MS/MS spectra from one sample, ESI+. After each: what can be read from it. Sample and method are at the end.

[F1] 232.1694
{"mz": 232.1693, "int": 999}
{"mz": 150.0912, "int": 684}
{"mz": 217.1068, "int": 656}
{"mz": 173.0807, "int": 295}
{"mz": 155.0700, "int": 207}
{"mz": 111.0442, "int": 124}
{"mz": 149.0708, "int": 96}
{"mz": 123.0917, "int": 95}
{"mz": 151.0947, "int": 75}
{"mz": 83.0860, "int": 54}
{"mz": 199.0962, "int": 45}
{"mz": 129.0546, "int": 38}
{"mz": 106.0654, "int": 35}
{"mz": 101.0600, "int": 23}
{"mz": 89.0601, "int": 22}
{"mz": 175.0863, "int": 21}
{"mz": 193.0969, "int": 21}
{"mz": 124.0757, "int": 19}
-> Likely formula C15H21NO ([M+H]+, ion C15H22NO+). RT 2.9 min.

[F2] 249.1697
{"mz": 103.0757, "int": 999} [C5H11O2+]
{"mz": 87.0445, "int": 417} [C4H7O2+]
{"mz": 89.0602, "int": 202} [C4H9O2+]
{"mz": 85.0653, "int": 162} [C5H9O+]
{"mz": 129.0910, "int": 97} [C7H13O2+]
{"mz": 104.0789, "int": 62}
{"mz": 133.0859, "int": 59}
{"mz": 147.1014, "int": 58} [C7H15O3+]
{"mz": 100.1125, "int": 50}
{"mz": 111.0443, "int": 46} [C6H7O2+]
{"mz": 115.0755, "int": 39}
{"mz": 129.0547, "int": 34}
{"mz": 123.0918, "int": 34}
{"mz": 155.0702, "int": 27}
{"mz": 143.0702, "int": 26}
{"mz": 217.1069, "int": 26}
{"mz": 187.0966, "int": 25}
{"mz": 161.0805, "int": 24}
-> Likely formula C12H24O5 ([M+H]+, ion C12H25O5+). RT 2.8 min.

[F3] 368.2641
{"mz": 89.0601, "int": 999} [C4H9O2+]
{"mz": 133.0858, "int": 594}
{"mz": 177.1120, "int": 389} [C8H17O4+]
{"mz": 368.2638, "int": 226} [precursor]
{"mz": 87.0445, "int": 121} [C4H7O2+]
{"mz": 283.1746, "int": 115} [C12H27O7+ (C5H11N lost)]
{"mz": 86.0969, "int": 101} [C5H12N+]
{"mz": 131.0702, "int": 58} [C6H11O3+]
{"mz": 323.2057, "int": 56} [C15H31O7+ (C2H7N lost)]
{"mz": 123.0917, "int": 54}
{"mz": 90.0634, "int": 51}
{"mz": 297.1343, "int": 48}
{"mz": 134.0892, "int": 48}
{"mz": 178.1152, "int": 44}
{"mz": 175.0962, "int": 36}
{"mz": 100.0760, "int": 34}
{"mz": 265.1642, "int": 29}
{"mz": 149.0708, "int": 25}
-> Ion formula probably C17H38NO7+. Another ion of the same compound would help confirm this. RT 2.9 min.

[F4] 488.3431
{"mz": 103.0756, "int": 999} [C5H11O2+]
{"mz": 488.3423, "int": 646} [precursor]
{"mz": 147.1014, "int": 503} [C7H15O3+]
{"mz": 89.0601, "int": 330} [C4H9O2+]
{"mz": 133.0858, "int": 241}
{"mz": 193.0970, "int": 229}
{"mz": 177.1118, "int": 81} [C8H17O4+]
{"mz": 341.2165, "int": 62} [C15H33O8+]
{"mz": 87.0446, "int": 57} [C4H7O2+]
{"mz": 149.0709, "int": 52}
{"mz": 104.0790, "int": 44}
{"mz": 191.1275, "int": 29}
{"mz": 473.2953, "int": 29}
{"mz": 148.1047, "int": 25}
{"mz": 117.0912, "int": 23}
{"mz": 131.0703, "int": 21}
{"mz": 443.2848, "int": 20}
{"mz": 123.0919, "int": 18}
-> Ion formula C22H50NO10+; adduct and structure open. Likely class: Organooxygen compounds. This scan alone may not settle the call. RT 2.9 min.

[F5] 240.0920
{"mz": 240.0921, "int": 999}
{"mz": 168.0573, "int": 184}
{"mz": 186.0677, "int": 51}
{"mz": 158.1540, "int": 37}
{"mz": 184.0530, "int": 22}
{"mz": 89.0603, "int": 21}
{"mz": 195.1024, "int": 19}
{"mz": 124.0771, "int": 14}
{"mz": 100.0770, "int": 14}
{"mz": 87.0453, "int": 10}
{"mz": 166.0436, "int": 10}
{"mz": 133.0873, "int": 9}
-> Low-mass fragments fit 89.0603 C4H9O2+, 87.0453 C4H7O2+. RT 2.9 min.

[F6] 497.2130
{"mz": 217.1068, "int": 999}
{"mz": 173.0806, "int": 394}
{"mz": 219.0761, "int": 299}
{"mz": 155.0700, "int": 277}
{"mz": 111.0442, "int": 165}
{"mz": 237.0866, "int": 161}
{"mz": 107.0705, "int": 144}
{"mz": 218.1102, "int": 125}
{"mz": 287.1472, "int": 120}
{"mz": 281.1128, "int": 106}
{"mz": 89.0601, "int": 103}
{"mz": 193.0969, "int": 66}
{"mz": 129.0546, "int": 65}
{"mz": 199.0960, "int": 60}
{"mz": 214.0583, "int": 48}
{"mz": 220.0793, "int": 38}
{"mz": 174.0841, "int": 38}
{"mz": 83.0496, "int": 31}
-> Likely magnesium adduct ion: MgC17H37N4O9S+. This scan alone may not settle the call. RT 2.8 min.

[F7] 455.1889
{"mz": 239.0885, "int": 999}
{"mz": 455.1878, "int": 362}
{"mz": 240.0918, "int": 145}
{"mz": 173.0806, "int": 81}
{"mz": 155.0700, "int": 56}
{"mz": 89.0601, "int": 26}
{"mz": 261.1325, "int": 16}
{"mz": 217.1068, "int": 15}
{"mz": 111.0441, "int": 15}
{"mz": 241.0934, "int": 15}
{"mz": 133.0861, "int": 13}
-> Ion formula probably C20H32NaO10+. RT 2.8 min.

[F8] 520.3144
{"mz": 103.0757, "int": 999} [C5H11O2+]
{"mz": 147.0471, "int": 356} [C6H11O2S+]
{"mz": 147.1014, "int": 271} [C7H15O3+]
{"mz": 191.0732, "int": 195} [C8H15O3S+]
{"mz": 95.0163, "int": 122} [C2H7O2S+]
{"mz": 235.0993, "int": 85}
{"mz": 165.0577, "int": 57} [C6H13O3S+]
{"mz": 104.0789, "int": 56}
{"mz": 121.0317, "int": 50} [C4H9O2S+]
{"mz": 179.0731, "int": 44} [C7H15O3S+]
{"mz": 135.0472, "int": 42} [C5H11O2S+]
{"mz": 89.0601, "int": 35}
{"mz": 145.0679, "int": 30}
{"mz": 117.0911, "int": 29}
{"mz": 148.0495, "int": 27}
{"mz": 77.0059, "int": 27}
{"mz": 148.1048, "int": 26}
{"mz": 109.0318, "int": 26}
-> Ion formula probably C22H50NO10S+. RT 2.9 min.

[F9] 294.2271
{"mz": 294.2270, "int": 999} [precursor]
{"mz": 103.0756, "int": 434} [C5H11O2+]
{"mz": 87.0454, "int": 182} [C4H7O2+]
{"mz": 89.0602, "int": 144} [C4H9O2+]
{"mz": 133.0859, "int": 105}
{"mz": 177.0655, "int": 100}
{"mz": 147.1031, "int": 87} [C7H15O3+]
{"mz": 249.1726, "int": 80} [C12H25O5+ (C2H7N lost)]
{"mz": 83.0870, "int": 61} [C6H11+]
{"mz": 173.0831, "int": 60}
{"mz": 129.0926, "int": 57} [C7H13O2+]
{"mz": 195.0777, "int": 41}
{"mz": 163.0521, "int": 30}
{"mz": 234.1493, "int": 29}
{"mz": 207.0789, "int": 28}
{"mz": 85.0659, "int": 28} [C5H9O+]
{"mz": 193.0992, "int": 28}
{"mz": 99.0455, "int": 19} [C5H7O2+]
-> Likely formula C14H28O5 ([M+NH4]+, ion C14H32NO5+). This scan alone may not settle the call. RT 2.8 min.

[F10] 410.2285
{"mz": 365.1702, "int": 999} [C18H25N2O6+ (C2H7N lost)]
{"mz": 259.1074, "int": 528}
{"mz": 155.0701, "int": 465}
{"mz": 366.1737, "int": 258}
{"mz": 213.1021, "int": 175} [C13H13N2O+]
{"mz": 193.0970, "int": 111} [C10H13N2O2+]
{"mz": 89.0601, "int": 102} [C4H9O2+]
{"mz": 260.1105, "int": 100}
{"mz": 175.0501, "int": 93} [C9H7N2O2+]
{"mz": 241.1008, "int": 90}
{"mz": 149.0709, "int": 87} [C8H9N2O+]
{"mz": 111.0443, "int": 84} [C6H7O2+]
{"mz": 215.1177, "int": 79} [C13H15N2O+]
{"mz": 321.1438, "int": 73} [C16H21N2O5+ (C4H11NO lost)]
{"mz": 277.1590, "int": 71}
{"mz": 231.1125, "int": 63} [C13H15N2O2+]
{"mz": 217.1070, "int": 61} [C10H17O5+]
{"mz": 303.1339, "int": 61}
-> Ion formula probably C20H32N3O6+. RT 3.0 min.

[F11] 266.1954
{"mz": 103.0756, "int": 999} [C5H11O2+]
{"mz": 87.0445, "int": 244} [C4H7O2+]
{"mz": 193.0968, "int": 192}
{"mz": 129.0909, "int": 155} [C7H13O2+]
{"mz": 147.1013, "int": 154} [C7H15O3+]
{"mz": 89.0601, "int": 142} [C4H9O2+]
{"mz": 85.0652, "int": 108} [C5H9O+]
{"mz": 133.0858, "int": 77}
{"mz": 249.1685, "int": 70} [C12H25O5+ (NH3 lost)]
{"mz": 104.0789, "int": 64}
{"mz": 75.1003, "int": 45}
{"mz": 229.0380, "int": 35}
{"mz": 173.1169, "int": 31}
{"mz": 100.0760, "int": 29}
{"mz": 203.0222, "int": 24}
{"mz": 266.1960, "int": 23} [precursor]
{"mz": 185.0118, "int": 20}
{"mz": 187.0277, "int": 20}
-> Ion formula probably C12H28NO5+. RT 2.8 min.
Possible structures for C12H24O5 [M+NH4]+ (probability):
  3-[2-[2-[2-(2-methoxyethoxy)ethoxy]ethoxy]ethoxy]prop-1-ene, C=CCOCCOCCOCCOCCOC, p=28%
  other, p=72%

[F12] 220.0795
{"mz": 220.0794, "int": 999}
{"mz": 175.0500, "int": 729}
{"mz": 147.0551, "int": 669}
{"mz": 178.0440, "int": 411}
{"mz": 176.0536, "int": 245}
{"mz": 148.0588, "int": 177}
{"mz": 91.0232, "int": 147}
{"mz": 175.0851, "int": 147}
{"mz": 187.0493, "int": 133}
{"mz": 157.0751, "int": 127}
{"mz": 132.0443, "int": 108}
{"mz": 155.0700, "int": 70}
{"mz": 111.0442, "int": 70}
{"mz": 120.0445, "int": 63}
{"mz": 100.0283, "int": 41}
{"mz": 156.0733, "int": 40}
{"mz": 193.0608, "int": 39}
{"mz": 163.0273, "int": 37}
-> Ion formula C11H11N2O3+; adduct and structure open. What was isolated is the M+1 isotope of that ion. RT 2.8 min.

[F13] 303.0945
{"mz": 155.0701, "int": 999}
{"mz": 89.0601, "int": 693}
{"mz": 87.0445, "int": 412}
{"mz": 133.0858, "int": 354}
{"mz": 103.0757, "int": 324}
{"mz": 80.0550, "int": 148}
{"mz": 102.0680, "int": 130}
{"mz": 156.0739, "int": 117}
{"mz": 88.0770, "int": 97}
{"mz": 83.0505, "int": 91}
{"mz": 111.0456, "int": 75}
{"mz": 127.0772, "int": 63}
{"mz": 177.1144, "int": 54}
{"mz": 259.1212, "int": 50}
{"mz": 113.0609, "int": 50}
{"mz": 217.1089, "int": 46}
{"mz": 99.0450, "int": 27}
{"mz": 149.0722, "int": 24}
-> Low-mass fragments fit 89.0601 C4H9O2+, 88.0770 C4H10NO+, 87.0445 C4H7O2+. Possible markers: 89.0601 (polyethylene glycol unit). RT 2.9 min.

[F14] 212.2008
{"mz": 212.2006, "int": 999} [precursor]
{"mz": 130.1226, "int": 543} [C7H16NO+ (C6H10 lost)]
{"mz": 112.1123, "int": 512} [C7H14N+]
{"mz": 83.0860, "int": 125} [C6H11+]
{"mz": 100.1124, "int": 74} [C6H14N+]
{"mz": 131.1261, "int": 48}
{"mz": 113.1156, "int": 45}
{"mz": 88.0762, "int": 36} [C4H10NO+]
{"mz": 181.0619, "int": 24}
{"mz": 159.0671, "int": 23}
{"mz": 99.0809, "int": 18}
{"mz": 113.0600, "int": 16}
{"mz": 84.0813, "int": 14}
{"mz": 81.0704, "int": 14}
{"mz": 130.0859, "int": 12}
{"mz": 124.0464, "int": 10}
{"mz": 196.1692, "int": 10}
{"mz": 195.1980, "int": 10}
-> Likely formula C13H25NO ([M+H]+, ion C13H26NO+). RT 3.0 min.

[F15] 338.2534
{"mz": 338.2533, "int": 999} [precursor]
{"mz": 103.0757, "int": 332} [C5H11O2+]
{"mz": 147.1014, "int": 192} [C7H15O3+]
{"mz": 89.0611, "int": 105} [C4H9O2+]
{"mz": 133.0878, "int": 105}
{"mz": 87.0446, "int": 93} [C4H7O2+]
{"mz": 129.0910, "int": 64} [C7H13O2+]
{"mz": 173.1194, "int": 38} [C9H17O3+]
{"mz": 85.0661, "int": 34} [C5H9O+]
{"mz": 293.1987, "int": 19} [C14H29O6+ (C2H7N lost)]
{"mz": 177.1143, "int": 16} [C8H17O4+]
{"mz": 131.0717, "int": 12}
{"mz": 277.8188, "int": 10}
{"mz": 165.9316, "int": 8}
{"mz": 104.0800, "int": 8}
{"mz": 250.1224, "int": 8}
{"mz": 122.0239, "int": 8}
{"mz": 112.0603, "int": 8}
-> Ion formula probably C16H36NO6+. RT 3.0 min.
Possible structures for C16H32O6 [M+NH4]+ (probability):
  C=CCOCCOCCOCCOCCOCCOC(C)C, p=13%
  C=CCOCCOCCOCCOCCOCCOCCC (in silico), p=9%
  other, p=78%

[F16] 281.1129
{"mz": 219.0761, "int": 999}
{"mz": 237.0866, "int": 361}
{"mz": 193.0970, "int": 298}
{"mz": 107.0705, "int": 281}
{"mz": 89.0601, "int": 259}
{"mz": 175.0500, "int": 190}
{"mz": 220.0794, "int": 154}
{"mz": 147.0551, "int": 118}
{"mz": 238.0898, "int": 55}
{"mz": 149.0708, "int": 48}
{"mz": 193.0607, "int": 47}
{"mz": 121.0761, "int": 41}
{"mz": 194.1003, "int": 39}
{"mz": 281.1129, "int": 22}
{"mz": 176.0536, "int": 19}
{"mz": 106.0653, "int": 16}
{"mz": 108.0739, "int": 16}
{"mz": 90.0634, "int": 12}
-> Candidate ion formulas, none certain: C13H17N2O5+ (79% of fragment height). Low-mass fragments fit 89.0601 C4H9O2+. Possible markers: 89.0601 (polyethylene glycol unit). RT 2.8 min.

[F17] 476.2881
{"mz": 103.0757, "int": 999} [C5H11O2+]
{"mz": 147.0470, "int": 339} [C6H11O2S+]
{"mz": 147.1014, "int": 332} [C7H15O3+]
{"mz": 191.0731, "int": 172} [C8H15O3S+]
{"mz": 95.0162, "int": 119} [C2H7O2S+]
{"mz": 235.0991, "int": 92}
{"mz": 135.0471, "int": 76} [C5H11O2S+]
{"mz": 179.0732, "int": 76} [C7H15O3S+]
{"mz": 212.2005, "int": 59} [C13H26NO+]
{"mz": 104.0790, "int": 56}
{"mz": 165.0576, "int": 46} [C6H13O3S+]
{"mz": 109.0318, "int": 42} [C3H9O2S+]
{"mz": 121.0316, "int": 42} [C4H9O2S+]
{"mz": 148.1046, "int": 34}
{"mz": 441.2512, "int": 30}
{"mz": 77.0059, "int": 27}
{"mz": 189.0943, "int": 25}
{"mz": 148.0481, "int": 25}
-> Ion formula probably C20H46NO9S+. RT 2.8 min.

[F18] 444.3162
{"mz": 182.1902, "int": 999} [C12H24N+]
{"mz": 103.0756, "int": 936} [C5H11O2+]
{"mz": 232.1692, "int": 782} [C15H22NO+]
{"mz": 89.0601, "int": 490} [C4H9O2+]
{"mz": 149.0708, "int": 404}
{"mz": 444.3164, "int": 402} [precursor]
{"mz": 147.1015, "int": 385} [C7H15O3+]
{"mz": 133.0858, "int": 367}
{"mz": 193.0969, "int": 287}
{"mz": 233.1727, "int": 280}
{"mz": 123.0932, "int": 145}
{"mz": 150.0913, "int": 123} [C9H12NO+]
{"mz": 177.1145, "int": 107}
{"mz": 255.1338, "int": 106}
{"mz": 429.2689, "int": 102}
{"mz": 212.2008, "int": 74} [C13H26NO+]
{"mz": 87.0445, "int": 73} [C4H7O2+]
{"mz": 166.0997, "int": 72}
-> Ion formula probably C20H46NO9+. RT 2.8 min.

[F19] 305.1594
{"mz": 155.0702, "int": 999}
{"mz": 173.0808, "int": 435} [C8H13O4+]
{"mz": 111.0443, "int": 212} [C6H7O2+]
{"mz": 217.1069, "int": 198} [C10H17O5+ (C4H8O2 lost)]
{"mz": 305.1591, "int": 152} [precursor]
{"mz": 156.0735, "int": 108}
{"mz": 83.0497, "int": 91} [C5H7O+]
{"mz": 127.0754, "int": 67} [C7H11O2+]
{"mz": 89.0602, "int": 66} [C4H9O2+]
{"mz": 261.1331, "int": 54} [C12H21O6+ (C2H4O lost)]
{"mz": 174.0842, "int": 47}
{"mz": 129.0547, "int": 42} [C6H9O3+]
{"mz": 101.0600, "int": 40} [C5H9O2+]
{"mz": 113.0599, "int": 33}
{"mz": 218.1102, "int": 26}
{"mz": 83.0860, "int": 22}
{"mz": 137.0596, "int": 21}
{"mz": 133.0858, "int": 19}
-> Likely formula C14H24O7 ([M+H]+, ion C14H25O7+). RT 3.0 min.
Possible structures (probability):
  1,4,7,10,13-pentaoxacyclononadecane-14,19-dione, O=C1CCCCC(=O)OCCOCCOCCOCCO1 as [M+H]+, p=37%
  bis[2-(2-hydroxyethoxy)ethyl] hexanedioate, O=C(CCCCC(=O)OCCOCCO)OCCOCCO as [M+H-H2O]+, p=8%
  other, p=55%

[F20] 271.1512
{"mz": 271.1512, "int": 999} [precursor]
{"mz": 229.1044, "int": 105} [C9H18NaO5+ (C3H6 lost)]
{"mz": 230.1076, "int": 14}
{"mz": 123.0917, "int": 7}
-> Likely formula C12H24O5 ([M+Na]+, ion C12H24NaO5+). Another ion of the same compound would help confirm this. RT 2.8 min.

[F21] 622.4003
{"mz": 103.0757, "int": 999} [C5H11O2+]
{"mz": 89.0602, "int": 961} [C4H9O2+]
{"mz": 133.0859, "int": 629}
{"mz": 147.1014, "int": 358} [C7H15O3+]
{"mz": 177.1120, "int": 173} [C8H17O4+]
{"mz": 87.0445, "int": 143} [C4H7O2+]
{"mz": 104.0790, "int": 62}
{"mz": 117.0911, "int": 57} [C6H13O2+]
{"mz": 131.0702, "int": 44} [C6H11O3+]
{"mz": 90.0634, "int": 42}
{"mz": 134.0891, "int": 42}
{"mz": 605.3737, "int": 34}
{"mz": 622.4001, "int": 31} [precursor]
{"mz": 148.1046, "int": 30}
{"mz": 221.1380, "int": 26}
{"mz": 175.0962, "int": 21}
{"mz": 191.1275, "int": 18}
{"mz": 447.3456, "int": 17}
-> [M+NH4]+ of C27H56O14; best candidate, uncertain: COCCOCCOCCOCCOCCOCCOCCOCCOCCOCCOCCOCCOCCO. Likely class: Organooxygen compounds. RT 2.9 min.
Possible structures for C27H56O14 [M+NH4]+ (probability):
  COCCOCCOCCOCCOCCOCCOCCOCCOCCOCCOCCOCCOCCO, p=65%
  other, p=35%

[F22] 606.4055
{"mz": 103.0756, "int": 999} [C5H11O2+]
{"mz": 89.0602, "int": 863} [C4H9O2+]
{"mz": 133.0859, "int": 714}
{"mz": 147.1014, "int": 437} [C7H15O3+]
{"mz": 606.4054, "int": 325} [precursor]
{"mz": 177.1120, "int": 232} [C8H17O4+]
{"mz": 87.0445, "int": 106} [C4H7O2+]
{"mz": 561.3481, "int": 90} [C25H53O13+ (C2H7N lost)]
{"mz": 104.0791, "int": 62}
{"mz": 134.0891, "int": 61}
{"mz": 117.0913, "int": 60} [C6H13O2+]
{"mz": 131.0702, "int": 44} [C6H11O3+]
{"mz": 148.1048, "int": 40}
{"mz": 562.3524, "int": 35}
{"mz": 90.0632, "int": 35}
{"mz": 221.1385, "int": 33}
{"mz": 107.0707, "int": 33}
{"mz": 447.3456, "int": 31}
-> Likely formula C27H56O13 ([M+NH4]+, ion C27H60NO13+). Likely class: Organooxygen compounds. RT 2.9 min.
Possible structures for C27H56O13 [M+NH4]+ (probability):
  CCOCCOCCOCCOCCOCCOCCOCCOCCOCCOCCOCCOCCOC, p=40%
  CCCOCCOCCOCCOCCOCCOCCOCCOCCOCCOCCOCCOCCO, p=6%
  other, p=54%

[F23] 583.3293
{"mz": 583.3295, "int": 999} [precursor]
{"mz": 303.0946, "int": 120} [C9H19O11+]
{"mz": 304.0980, "int": 22}
-> [M+Na]+ of C25H52O13; best candidate, uncertain: COCCOCCOCCOCCOCCOCCOCCOCCOCCOCCOCCOCCO. Likely class: Organooxygen compounds. Another ion of the same compound would help confirm this. RT 2.9 min.

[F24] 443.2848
{"mz": 103.0756, "int": 999} [C5H11O2+]
{"mz": 147.1014, "int": 225} [C7H15O3+]
{"mz": 232.1692, "int": 188}
{"mz": 89.0601, "int": 102} [C4H9O2+]
{"mz": 133.0858, "int": 66}
{"mz": 104.0789, "int": 62}
{"mz": 233.1725, "int": 34}
{"mz": 150.0912, "int": 28}
{"mz": 117.0548, "int": 21}
{"mz": 87.0445, "int": 21}
{"mz": 148.1048, "int": 19}
{"mz": 117.0910, "int": 19}
{"mz": 177.1119, "int": 16}
{"mz": 123.0916, "int": 15}
{"mz": 212.2007, "int": 14}
-> [M+H]+ of C20H42O10; best candidate, uncertain: COCCOCCOCCOCCOCCOCCOCCOCCOCCOC. RT 2.9 min.
Possible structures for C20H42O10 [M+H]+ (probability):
  COCCOCCOCCOCCOCCOCCOCCOCCOCCOC, p=57%
  other, p=43%

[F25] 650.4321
{"mz": 103.0757, "int": 999} [C5H11O2+]
{"mz": 89.0602, "int": 947} [C4H9O2+]
{"mz": 133.0859, "int": 702}
{"mz": 147.1016, "int": 431} [C7H15O3+]
{"mz": 650.4319, "int": 340} [precursor]
{"mz": 177.1118, "int": 221} [C8H17O4+]
{"mz": 387.1515, "int": 106}
{"mz": 87.0454, "int": 106} [C4H7O2+]
{"mz": 90.0645, "int": 61}
{"mz": 117.0926, "int": 60} [C6H13O2+]
{"mz": 134.0910, "int": 56}
{"mz": 605.3838, "int": 56}
{"mz": 131.0721, "int": 47} [C6H11O3+]
{"mz": 104.0800, "int": 45}
{"mz": 191.1295, "int": 39}
{"mz": 221.1416, "int": 26}
{"mz": 148.1059, "int": 25}
{"mz": 606.3873, "int": 22}
-> Likely formula C29H60O14 ([M+NH4]+, ion C29H64NO14+). Likely class: Organooxygen compounds. RT 3.0 min.
Possible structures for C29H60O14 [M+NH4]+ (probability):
  CCOCCOCCOCCOCCOCCOCCOCCOCCOCCOCCOCCOCCOCCOC, p=30%
  other, p=70%

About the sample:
Species: Homo sapiens
Mass spectrometer: Q Exactive
Preparation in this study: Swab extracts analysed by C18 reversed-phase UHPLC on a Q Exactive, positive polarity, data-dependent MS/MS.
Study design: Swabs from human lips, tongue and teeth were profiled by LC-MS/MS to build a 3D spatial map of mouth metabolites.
Method: C18 RP-UHPLC, Q Exactive, positive mode
Material: mouth swab
Title: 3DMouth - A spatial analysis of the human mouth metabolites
